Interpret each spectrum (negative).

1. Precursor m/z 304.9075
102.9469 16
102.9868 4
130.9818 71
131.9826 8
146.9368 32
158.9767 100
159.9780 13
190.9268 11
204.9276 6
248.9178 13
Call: Likely inorganic or metal-containing ion. tR 38 s. Energy setting: 30.

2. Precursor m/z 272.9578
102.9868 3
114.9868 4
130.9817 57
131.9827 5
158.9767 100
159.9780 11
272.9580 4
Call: Likely inorganic or metal-containing ion. tR 38 s. Energy setting: 30.

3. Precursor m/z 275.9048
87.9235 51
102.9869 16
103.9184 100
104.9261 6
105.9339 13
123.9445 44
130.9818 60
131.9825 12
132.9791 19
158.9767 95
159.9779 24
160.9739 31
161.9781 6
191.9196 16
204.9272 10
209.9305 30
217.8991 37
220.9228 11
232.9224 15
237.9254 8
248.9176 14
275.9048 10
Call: Likely inorganic or metal-containing ion. tR 38 s. Energy setting: 30.

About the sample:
Organism: Homo sapiens
Time: 72 h pyruvate deprivation
Strain: RKO
Method: negative mode, HSS T3 reversed phase
Genotype: SIRT3 knockdown (shSIRT3)
Treatment: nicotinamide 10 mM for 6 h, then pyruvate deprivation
Material: colorectal cancer cells
Data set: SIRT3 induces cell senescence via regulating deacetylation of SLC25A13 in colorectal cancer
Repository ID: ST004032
